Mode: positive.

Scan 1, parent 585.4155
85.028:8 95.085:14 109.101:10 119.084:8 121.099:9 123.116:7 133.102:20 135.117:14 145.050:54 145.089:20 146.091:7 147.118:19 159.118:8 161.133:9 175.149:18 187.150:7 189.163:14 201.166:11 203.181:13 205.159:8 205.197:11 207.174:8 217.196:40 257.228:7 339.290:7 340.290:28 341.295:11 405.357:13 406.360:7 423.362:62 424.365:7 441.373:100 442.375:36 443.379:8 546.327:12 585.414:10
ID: Best ion formula, uncertain: C36H57O6+. Elutes at 9.0 min.
Peaks:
  85.028 = C4H5O2+
  95.085 = C7H11+
  109.101 = C8H13+
  133.102 = C10H13+
  135.117 = C10H15+
  145.050 = C6H9O4+
  147.118 = C11H15+
  161.133 = C12H17+
  175.149 = C13H19+
  205.159 = C14H21O+
  207.174 = C14H23O+
  217.196 = C16H25+
  339.290 = C21H39O3+
  405.357 = C23H49O5+
  423.362 = C30H47O+
  441.373 = C30H49O2+
  585.414 = precursor

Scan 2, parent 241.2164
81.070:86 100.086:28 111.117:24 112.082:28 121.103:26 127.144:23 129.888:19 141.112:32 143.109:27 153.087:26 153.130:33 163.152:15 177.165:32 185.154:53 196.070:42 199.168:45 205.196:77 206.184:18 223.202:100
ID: Losses from the precursor: 2 H2O to 205.196, C4H8 to 185.154. Small ions: 111.117 C8H15+, 81.070 C6H9+. Elutes at 9.0 min.

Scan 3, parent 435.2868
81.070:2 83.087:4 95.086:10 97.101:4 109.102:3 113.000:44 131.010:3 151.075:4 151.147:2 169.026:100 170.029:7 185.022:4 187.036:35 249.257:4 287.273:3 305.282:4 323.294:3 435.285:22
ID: Ranked ion formulas (unconfirmed): C22H44O6P+ (67% of fragment height); C27H40NaO3+ (73% of fragment height). Top candidate: [M+H]+ of C22H43O6P. Assuming C22H44O6P+: peaks explained: 187.036 C4H12O6P+, 169.026 C4H10O5P+, 113.000 CH6O4P+, 97.101 C7H13+, 95.086 C7H11+. Elutes at 9.0 min.

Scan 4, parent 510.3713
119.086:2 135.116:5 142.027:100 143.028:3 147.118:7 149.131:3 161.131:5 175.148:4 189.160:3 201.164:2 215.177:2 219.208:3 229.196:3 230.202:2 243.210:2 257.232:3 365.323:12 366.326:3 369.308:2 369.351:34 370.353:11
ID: [M+H]+ of C29H52NO4P; a weak lead is CC(C)CCCC(C)C1CCC2C3CC=C4CC(OP(=O)(O)OCCN)CCC4(C)C3CCC12C or something close to it. This scan alone may not settle the call. Elutes at 9.0 min.
Peaks:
  135.116 = C10H15+
  142.027 = C2H9NO4P+
  369.351 = C27H45+
Structure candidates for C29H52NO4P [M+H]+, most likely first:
  CC(C)CCCC(C)C1CCC2C3CC=C4CC(OP(=O)(O)OCCN)CCC4(C)C3CCC12C 13%
  not listed 87%

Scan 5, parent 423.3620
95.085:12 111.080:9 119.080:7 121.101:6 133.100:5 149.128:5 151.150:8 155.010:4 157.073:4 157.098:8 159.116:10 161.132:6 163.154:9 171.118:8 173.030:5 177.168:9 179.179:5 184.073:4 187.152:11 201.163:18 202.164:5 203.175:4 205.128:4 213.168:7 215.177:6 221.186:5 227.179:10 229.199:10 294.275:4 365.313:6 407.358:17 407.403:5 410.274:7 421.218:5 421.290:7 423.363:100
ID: Best ion formula, uncertain: C30H47O+. Elutes at 9.1 min.

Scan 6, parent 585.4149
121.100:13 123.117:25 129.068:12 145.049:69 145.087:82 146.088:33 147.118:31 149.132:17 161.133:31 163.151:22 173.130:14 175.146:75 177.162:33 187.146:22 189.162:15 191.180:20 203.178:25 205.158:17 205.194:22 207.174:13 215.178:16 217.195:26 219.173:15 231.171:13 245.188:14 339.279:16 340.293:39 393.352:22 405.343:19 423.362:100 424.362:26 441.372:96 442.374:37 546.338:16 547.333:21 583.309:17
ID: Best ion formula, uncertain: C36H57O6+. This scan alone may not settle the call. Elutes at 9.1 min.

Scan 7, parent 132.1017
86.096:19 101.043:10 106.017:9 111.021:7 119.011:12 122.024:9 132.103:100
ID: C6H14NO2+; most likely C6H13NO2 as [M+H]+. No structure assigned. Elutes at 9.1 min.

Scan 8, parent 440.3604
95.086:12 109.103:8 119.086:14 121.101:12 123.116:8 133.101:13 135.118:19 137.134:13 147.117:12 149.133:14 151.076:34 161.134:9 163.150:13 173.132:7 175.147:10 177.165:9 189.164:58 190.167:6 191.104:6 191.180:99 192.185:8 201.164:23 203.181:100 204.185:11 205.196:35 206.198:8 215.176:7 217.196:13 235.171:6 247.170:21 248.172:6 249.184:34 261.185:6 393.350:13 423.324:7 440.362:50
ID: Ion formula C30H47O2+; adduct and structure open. What was isolated is the M+1 isotope of that ion. Elutes at 9.2 min.

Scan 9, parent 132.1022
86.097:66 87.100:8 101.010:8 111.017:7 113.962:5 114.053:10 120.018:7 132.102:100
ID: [M+H]+ of C6H13NO2; a weak lead is Leucine, CC(C)CC(N)C(=O)O or something close to it. This scan alone may not settle the call. Elutes at 9.2 min.
Peaks:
  86.097 = C5H12N+
  132.102 = precursor
Structure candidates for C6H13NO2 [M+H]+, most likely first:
  Leucine, CC(C)CC(N)C(=O)O 58%
  Isoleucine, CCC(C)C(N)C(=O)O 4%
  not listed 38%

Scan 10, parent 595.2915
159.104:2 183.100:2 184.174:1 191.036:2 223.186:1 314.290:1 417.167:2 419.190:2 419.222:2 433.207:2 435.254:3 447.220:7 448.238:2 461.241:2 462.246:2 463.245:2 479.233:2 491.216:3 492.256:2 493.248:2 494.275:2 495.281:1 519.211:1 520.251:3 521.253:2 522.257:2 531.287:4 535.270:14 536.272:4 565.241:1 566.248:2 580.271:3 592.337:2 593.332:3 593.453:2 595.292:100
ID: Best ion formula, uncertain: C35H39N4O5+. Elutes at 9.2 min.
Peaks:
  159.104 = C11H13N+•
  183.100 = C8H13N3O2+•
  417.167 = C24H23N3O4+•
  447.220 = C31H29NO2+•
  448.238 = C30H30N3O+
  463.245 = C27H33N3O4+•
  479.233 = C31H31N2O3+
  493.248 = C32H33N2O3+
  520.251 = C34H34NO4+
  535.270 = C33H35N4O3+
  595.292 = precursor

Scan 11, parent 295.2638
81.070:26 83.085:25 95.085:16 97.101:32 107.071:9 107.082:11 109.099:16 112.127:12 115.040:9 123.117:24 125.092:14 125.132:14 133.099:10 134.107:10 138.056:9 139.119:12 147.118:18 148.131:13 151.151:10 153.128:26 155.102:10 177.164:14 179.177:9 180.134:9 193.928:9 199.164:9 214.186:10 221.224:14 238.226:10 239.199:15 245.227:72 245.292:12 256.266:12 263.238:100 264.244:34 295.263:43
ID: Best ion formula, uncertain: C19H35O2+. Likely class: Fatty Acyls. Elutes at 9.2 min.
Peaks:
  81.070 = C6H9+
  83.085 = C6H11+
  95.085 = C7H11+
  97.101 = C7H13+
  123.117 = C9H15+
  125.132 = C9H17+
  153.128 = C10H17O+
  177.164 = C13H21+
  245.227 = C18H29+
  295.263 = precursor

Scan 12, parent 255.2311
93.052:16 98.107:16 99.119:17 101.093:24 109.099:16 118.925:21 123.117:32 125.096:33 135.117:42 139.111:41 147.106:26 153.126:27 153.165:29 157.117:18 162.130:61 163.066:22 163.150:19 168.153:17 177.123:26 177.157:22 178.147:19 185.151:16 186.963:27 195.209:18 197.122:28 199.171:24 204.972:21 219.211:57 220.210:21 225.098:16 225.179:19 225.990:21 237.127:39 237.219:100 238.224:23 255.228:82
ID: Ion formula C16H31O2+; adduct and structure open. Elutes at 9.2 min.

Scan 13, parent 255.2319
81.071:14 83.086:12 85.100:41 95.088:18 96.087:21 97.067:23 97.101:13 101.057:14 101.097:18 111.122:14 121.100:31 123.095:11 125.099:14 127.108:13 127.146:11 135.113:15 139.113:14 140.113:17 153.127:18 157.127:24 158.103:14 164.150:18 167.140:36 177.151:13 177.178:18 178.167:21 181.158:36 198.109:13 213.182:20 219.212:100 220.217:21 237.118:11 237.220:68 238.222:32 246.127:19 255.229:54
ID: Ion formula C16H31O2+; adduct and structure open. Elutes at 9.2 min.

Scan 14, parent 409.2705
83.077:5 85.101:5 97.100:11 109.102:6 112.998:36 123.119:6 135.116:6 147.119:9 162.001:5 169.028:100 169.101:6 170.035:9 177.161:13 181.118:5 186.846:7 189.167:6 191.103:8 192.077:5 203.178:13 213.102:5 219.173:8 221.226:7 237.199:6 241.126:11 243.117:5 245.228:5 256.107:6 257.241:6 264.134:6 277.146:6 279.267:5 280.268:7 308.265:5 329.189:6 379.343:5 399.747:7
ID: Small ions: 169.101 C13H13+, 109.102 C8H13+. Elutes at 9.2 min.

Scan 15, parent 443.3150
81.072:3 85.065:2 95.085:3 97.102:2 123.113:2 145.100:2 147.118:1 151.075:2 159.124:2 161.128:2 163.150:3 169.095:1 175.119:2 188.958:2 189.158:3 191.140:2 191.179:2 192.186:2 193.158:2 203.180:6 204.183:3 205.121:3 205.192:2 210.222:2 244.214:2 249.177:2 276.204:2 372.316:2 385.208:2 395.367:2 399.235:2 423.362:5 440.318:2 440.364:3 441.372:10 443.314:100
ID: Best ion formula, uncertain: C28H43O4+. Elutes at 9.2 min.

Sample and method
Organism or sample type: Mus musculus
Mass spectrometer: maXis
Sample metadata: treatment: poly I:C, no Streptococcus; material: cecum
Dataset: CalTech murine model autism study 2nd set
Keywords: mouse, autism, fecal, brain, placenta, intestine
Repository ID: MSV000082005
